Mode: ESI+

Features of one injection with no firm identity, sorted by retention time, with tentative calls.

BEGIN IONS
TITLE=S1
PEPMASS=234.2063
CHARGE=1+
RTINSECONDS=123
74.060 15 C3H8NO+
88.076 7 C4H10NO+
101.060 10 C5H9O2+
118.086 11 C5H12NO2+
122.081 9 C4H12NO3+
132.102 6 C6H14NO2+
173.080 3
186.185 39 C11H24NO+
217.107 11
234.206 100 C12H28NO3+ precursor
END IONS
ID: Likely formula C12H27NO3 ([M+H]+, ion C12H28NO3+). Likely class: Organonitrogen compounds.
Structure candidates for C12H27NO3 [M+H]+, most likely first: N,N-bis(2-hydroxyethyl)octan-1-amine oxide, CCCCCCCC[N+]([O-])(CCO)CCO 52%; CCCCC(CC)C[N+]([O-])(CCO)CCO (in silico) 3%; not listed 45%

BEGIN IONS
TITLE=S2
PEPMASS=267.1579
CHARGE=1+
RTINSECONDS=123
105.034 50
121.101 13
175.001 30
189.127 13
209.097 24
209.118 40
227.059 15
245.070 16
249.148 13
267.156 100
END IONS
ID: Neutral losses: H2O to 249.148, C6H10O4 to 121.101. Fragments with one fitting formula: 121.101 C9H13+.

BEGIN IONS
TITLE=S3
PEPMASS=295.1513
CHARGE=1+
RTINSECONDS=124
59.050 8 C3H7O+
83.086 8 C6H11+
99.044 9 C5H7O2+
123.042 8 C5H8NaO2+
123.081 17 C8H11O+
235.112 15
235.132 10 C12H20NaO3+
237.112 9
277.142 9 C14H22NaO4+
295.151 100 C14H24NaO5+ precursor
END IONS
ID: Best ion formula, uncertain: C14H24NaO5+.

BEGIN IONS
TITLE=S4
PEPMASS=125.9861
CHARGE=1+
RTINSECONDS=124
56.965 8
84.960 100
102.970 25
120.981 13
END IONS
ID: Probably not a sample metabolite as such: calcium adduct ion, CaC3H4NO2+.

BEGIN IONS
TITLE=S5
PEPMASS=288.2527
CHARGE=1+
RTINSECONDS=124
88.076 8 C4H10NO+
90.977 25
95.086 7 C7H11+
97.065 9 C6H9O+
175.001 3
184.169 20 C11H22NO+
220.934 5
270.242 73 C16H32NO2+
271.246 8
288.253 100 C16H34NO3+ precursor
END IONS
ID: Likely formula C16H33NO3 ([M+H]+, ion C16H34NO3+).

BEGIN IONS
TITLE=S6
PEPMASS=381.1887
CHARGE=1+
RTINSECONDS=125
97.065 11 C6H9O+
123.042 9 C5H8NaO2+
123.080 8 C8H11O+
155.070 9 C8H11O3+
173.081 58 C8H13O4+
194.115 37
209.078 10 C9H14NaO4+
210.110 11
217.108 27 C10H17O5+
381.190 100 C18H30NaO7+ precursor
END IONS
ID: Best ion formula, uncertain: C18H30NaO7+. Another ion of the same compound would help confirm this.

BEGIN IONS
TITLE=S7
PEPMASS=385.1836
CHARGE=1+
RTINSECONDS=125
89.060 17 C4H9O2+
97.065 19 C6H9O+
99.044 18 C5H7O2+
123.041 100 C5H8NaO2+
137.057 17 C6H10NaO2+
179.106 19 C11H15O2+
181.084 53 C8H14NaO3+
183.064 21 C7H12NaO4+
213.073 64 C8H14NaO5+
255.121 19 C11H20NaO5+
END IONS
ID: Likely formula C17H30O8 ([M+Na]+, ion C17H30NaO8+). A better scan would help confirm this.

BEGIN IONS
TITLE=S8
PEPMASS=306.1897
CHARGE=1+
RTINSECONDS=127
55.055 13 C4H7+
73.065 41 C4H9O+
91.054 14 C7H7+
97.065 26 C6H9O+
111.081 12 C7H11O+
113.060 50 C6H9O2+
180.102 100
181.106 16
218.175 22 C11H24NO3+
232.191 12 C12H26NO3+
END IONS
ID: Best ion formula, uncertain: C14H28NO6+. A better scan would help confirm this.

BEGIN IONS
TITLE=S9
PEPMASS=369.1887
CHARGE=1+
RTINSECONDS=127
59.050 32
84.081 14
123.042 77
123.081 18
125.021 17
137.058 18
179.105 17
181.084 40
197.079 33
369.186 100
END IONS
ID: Fragments with one fitting formula: 123.081 C8H11O+, 84.081 C5H10N+, 59.050 C3H7O+. Commonly read as 84.081 (lysine or pipecolate immonium), though other structures fit.

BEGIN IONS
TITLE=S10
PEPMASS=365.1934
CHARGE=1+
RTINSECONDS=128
58.066 12
69.070 7 C5H9+
97.065 37 C6H9O+
99.044 16 C5H7O2+
101.060 7 C5H9O2+
113.060 19 C6H9O2+
115.076 6 C6H11O2+
123.080 14 C8H11O+
347.183 13 C18H28NaO5+
365.194 100 C18H30NaO6+ precursor
END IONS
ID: Best ion formula, uncertain: C18H30NaO6+.

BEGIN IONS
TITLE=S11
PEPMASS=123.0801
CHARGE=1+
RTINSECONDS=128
56.965 29
70.013 16
79.018 100 C5H3O+
88.023 54
123.080 5 C8H11O+ precursor
END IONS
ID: Likely formula C8H10O ([M+H]+, ion C8H11O+). A better scan would help confirm this.

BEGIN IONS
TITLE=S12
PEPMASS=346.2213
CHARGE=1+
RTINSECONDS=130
81.070 63 C6H9+
95.086 77 C7H11+
97.065 91 C6H9O+
99.044 87 C5H7O2+
107.086 58 C8H11+
109.065 57 C7H9O+
109.101 48 C8H13+
111.081 62 C7H11O+
113.060 48 C6H9O2+
123.080 100 C8H11O+
END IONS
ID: Likely formula C17H28O6 ([M+NH4]+, ion C17H32NO6+).

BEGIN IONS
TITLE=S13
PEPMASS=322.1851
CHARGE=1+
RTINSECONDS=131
55.055 31 C4H7+
57.034 67 C3H5O+
73.065 24 C4H9O+
83.049 27 C5H7O+
85.065 40 C5H9O+
95.086 36 C7H11+
97.065 44 C6H9O+
99.044 53 C5H7O2+
101.060 25 C5H9O2+
111.080 100 C7H11O+
END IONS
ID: Likely formula C14H24O7 ([M+NH4]+, ion C14H28NO7+).

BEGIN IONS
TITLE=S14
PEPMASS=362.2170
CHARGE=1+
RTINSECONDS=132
69.070 34 C5H9+
81.070 40 C6H9+
95.086 54 C7H11+
97.065 87 C6H9O+
99.044 68 C5H7O2+
101.060 34 C5H9O2+
109.065 33 C7H9O+
111.080 41 C7H11O+
113.060 100 C6H9O2+
123.080 45 C8H11O+
END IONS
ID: Likely formula C17H28O7 ([M+NH4]+, ion C17H32NO7+).

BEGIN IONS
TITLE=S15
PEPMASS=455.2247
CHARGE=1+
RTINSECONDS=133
59.050 21 C3H7O+
97.065 6 C6H9O+
99.044 5 C5H7O2+
123.042 6 C5H8NaO2+
123.080 3 C8H11O+
131.070 17 C6H11O3+
189.112 6 C9H17O4+
211.095 14 C9H16NaO4+
267.120 13 C12H20NaO5+
455.225 100 C21H36NaO9+ precursor
END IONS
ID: Best ion formula, uncertain: C21H36NaO9+.

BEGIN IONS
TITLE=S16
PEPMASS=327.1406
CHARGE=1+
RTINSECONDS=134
95.016 88
95.086 30 C7H11+
97.065 38 C6H9O+
121.062 42 C6H10NaO+
123.042 84 C5H8NaO2+
123.080 45 C8H11O+
137.057 100 C6H10NaO2+
164.082 27
175.016 35
197.079 56 C8H14NaO4+
END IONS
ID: Best ion formula, uncertain: C14H24NaO7+.

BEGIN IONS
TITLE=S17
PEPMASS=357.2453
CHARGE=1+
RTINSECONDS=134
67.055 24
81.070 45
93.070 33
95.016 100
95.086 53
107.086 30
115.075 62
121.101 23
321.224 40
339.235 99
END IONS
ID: Neutral losses: H2O to 339.235, 2 H2O to 321.224. Ranked ion formulas (unconfirmed): C20H37O3S+ 0.78. Under C20H37O3S+: main product ions: 339.235 C20H35O2S+, 321.224 C20H33OS+, 121.101 C9H13+, 115.075 C6H11O2+, 107.086 C8H11+, 95.086 C7H11+, 95.016 C2H7O2S+, 93.070 C7H9+, 81.070 C6H9+, 67.055 C5H7+.

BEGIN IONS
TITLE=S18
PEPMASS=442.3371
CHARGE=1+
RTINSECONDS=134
57.034 8 C3H5O+
59.050 100 C3H7O+
60.053 3
99.080 3
115.075 7 C6H11O2+
117.091 38 C6H13O2+
123.042 4
175.133 13 C9H19O3+
233.174 3
425.313 3
END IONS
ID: Likely PPG (7), CC(O)COC(C)COC(C)COC(C)COC(C)COC(C)COC(C)CO (C21H44O8, [M+NH4]+). Likely class: Organooxygen compounds.
Structure candidates for C21H44O8 [M+NH4]+, most likely first: PPG (7), CC(O)COC(C)COC(C)COC(C)COC(C)COC(C)COC(C)CO 86%; CC(O)COCC(C)OCC(C)OCC(C)OCC(C)OCC(C)OCC(C)O 3%; not listed 11%

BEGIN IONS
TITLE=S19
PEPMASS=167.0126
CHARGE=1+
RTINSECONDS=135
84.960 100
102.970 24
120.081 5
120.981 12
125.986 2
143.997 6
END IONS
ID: Reads as inorganic or metal-containing ion.

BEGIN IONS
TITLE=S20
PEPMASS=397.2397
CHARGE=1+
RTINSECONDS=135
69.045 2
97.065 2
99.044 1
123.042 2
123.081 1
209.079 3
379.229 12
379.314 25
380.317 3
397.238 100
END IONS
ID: Neutral losses: H2O to 379.229. Fragments with one fitting formula: 99.044 C5H7O2+, 97.065 C6H9O+, 69.045 C3H5N2+.

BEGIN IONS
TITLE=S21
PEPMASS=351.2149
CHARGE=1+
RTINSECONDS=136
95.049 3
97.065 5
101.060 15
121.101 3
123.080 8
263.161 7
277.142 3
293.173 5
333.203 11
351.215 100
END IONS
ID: Fragments with one fitting formula: 123.080 C8H11O+, 121.101 C9H13+, 101.060 C5H9O2+, 97.065 C6H9O+, 95.049 C6H7O+. Ranked ion formulas (unconfirmed): C18H32NaO5+ 0.25.

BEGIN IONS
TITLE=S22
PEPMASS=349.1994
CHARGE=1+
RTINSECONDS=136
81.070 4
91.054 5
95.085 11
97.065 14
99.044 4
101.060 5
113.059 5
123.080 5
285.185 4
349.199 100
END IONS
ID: Ranked ion formulas (unconfirmed): C20H29O5+ 0.63. Under C20H29O5+: main product ions: 285.185 C19H25O2+, 123.080 C8H11O+, 113.059 C6H9O2+, 101.060 C5H9O2+, 99.044 C5H7O2+, 97.065 C6H9O+, 95.085 C7H11+, 91.054 C7H7+, 81.070 C6H9+.

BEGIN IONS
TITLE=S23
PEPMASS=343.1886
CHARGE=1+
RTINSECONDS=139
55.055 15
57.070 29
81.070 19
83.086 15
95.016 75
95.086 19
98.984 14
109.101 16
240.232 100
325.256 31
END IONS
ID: Best ion formula, uncertain: C17H23N6O2+. The call may need more than this one scan. Some main peaks are unassigned, so the spectrum may be mixed.

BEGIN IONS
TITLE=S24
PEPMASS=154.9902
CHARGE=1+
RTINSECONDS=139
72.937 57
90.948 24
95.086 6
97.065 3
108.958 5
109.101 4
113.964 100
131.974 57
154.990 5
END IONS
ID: Reads as inorganic or metal-containing ion.

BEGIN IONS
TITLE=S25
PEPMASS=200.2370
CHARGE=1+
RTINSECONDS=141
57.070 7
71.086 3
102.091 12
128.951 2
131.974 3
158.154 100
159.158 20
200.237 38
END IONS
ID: Ion formula C13H30N+; adduct and structure open. Some main peaks are unassigned, so the spectrum may be mixed.

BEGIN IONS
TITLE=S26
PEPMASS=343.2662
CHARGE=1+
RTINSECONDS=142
67.055 11 C5H7+
69.070 8 C5H9+
77.006 14 C2H5OS+
81.070 20 C6H9+
83.086 11 C6H11+
95.016 100 C2H7O2S+
95.085 24 C7H11+
97.101 7 C7H13+
109.101 16 C8H13+
325.256 39 C20H37OS+
END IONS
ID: Best ion formula, uncertain: C20H39O2S+.
Structure candidates for C20H38O2S [M+H]+, most likely first: CCCCCC=CCC=CCCCCCCCCS(=O)CCO (in silico) 16%; not listed 84%

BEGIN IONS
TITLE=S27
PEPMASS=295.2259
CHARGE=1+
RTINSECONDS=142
57.070 86 C4H9+
81.070 40 C6H9+
95.049 79 C6H7O+
95.086 46 C7H11+
99.044 63 C5H7O2+
109.101 55 C8H13+
149.023 100
171.138 58 C10H19O2+
277.216 52 C18H29O2+
295.225 59 C18H31O3+ precursor
END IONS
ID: Ion formula C18H31O3+; adduct and structure open.

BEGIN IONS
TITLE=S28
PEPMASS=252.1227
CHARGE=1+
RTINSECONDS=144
81.070 2
95.085 3
109.101 4 C8H13+
178.050 4
196.060 92 C9H10NO4+
197.064 4
210.076 7 C10H12NO4+
224.092 93 C11H14NO4+
225.096 6
252.123 100 C13H18NO4+ precursor
END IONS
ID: [M+H]+ of C13H17NO4; a weak lead is CCOC(=O)c1cc(C(=O)OCC)c(C)nc1C or something close to it. Likely class: Pyridines and derivatives.
Structure candidates for C13H17NO4 [M+H]+, most likely first: CCOC(=O)c1cc(C(=O)OCC)c(C)nc1C 42%; diethyl 2-ethylpyridine-3,5-dicarboxylate, CCOC(=O)c1cnc(CC)c(C(=O)OCC)c1 8%; not listed 50%

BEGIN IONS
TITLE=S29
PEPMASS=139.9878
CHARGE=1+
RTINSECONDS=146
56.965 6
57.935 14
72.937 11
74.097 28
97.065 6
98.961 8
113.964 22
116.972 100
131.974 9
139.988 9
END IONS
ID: Reads as inorganic or metal-containing ion.

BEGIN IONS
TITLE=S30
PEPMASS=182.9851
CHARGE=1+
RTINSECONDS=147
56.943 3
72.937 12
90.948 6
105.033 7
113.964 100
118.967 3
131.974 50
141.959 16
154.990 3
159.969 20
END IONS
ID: Reads as inorganic or metal-containing ion.

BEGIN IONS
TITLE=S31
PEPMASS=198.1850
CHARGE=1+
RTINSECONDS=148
57.070 5 C4H9+
69.070 6 C5H9+
81.070 3 C6H9+
86.060 16 C4H8NO+
95.086 3 C7H11+
99.044 3
109.101 4 C8H13+
115.964 4
158.154 16 C9H20NO+
198.185 100 C12H24NO+ precursor
END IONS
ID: Likely formula C12H23NO ([M+H]+, ion C12H24NO+).

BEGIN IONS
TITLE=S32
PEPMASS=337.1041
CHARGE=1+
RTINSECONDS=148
57.070 1 C4H9+
81.070 1 C6H9+
95.086 1 C7H11+
109.101 2 C8H13+
121.101 1 C9H13+
123.080 1 C8H11O+
125.021 2 C4H6NaO3+
249.183 2
319.225 2
337.104 100 C18H18NaO5+ precursor
END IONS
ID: Likely formula C18H18O5 ([M+Na]+, ion C18H18NaO5+).

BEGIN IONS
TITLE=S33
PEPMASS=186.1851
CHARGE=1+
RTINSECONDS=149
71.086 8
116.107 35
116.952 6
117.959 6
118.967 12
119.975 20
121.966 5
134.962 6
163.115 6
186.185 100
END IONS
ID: Likely formula C11H23NO ([M+H]+, ion C11H24NO+).

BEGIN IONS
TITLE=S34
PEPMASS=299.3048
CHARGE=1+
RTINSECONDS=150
57.069 2
69.069 2
81.069 2
83.085 2
95.084 3
109.101 3
282.279 100 C18H36NO+
283.283 10
299.305 6 C18H39N2O+ precursor
END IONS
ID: [M+H]+ of C18H38N2O; a weak lead is N-(2-aminoethyl)hexadecanamide, CCCCCCCCCCCCCCCC(=O)NCCN or something close to it.
Structure candidates for C18H38N2O [M+H]+, most likely first: N-(2-aminoethyl)hexadecanamide, CCCCCCCCCCCCCCCC(=O)NCCN 59%; not listed 41%
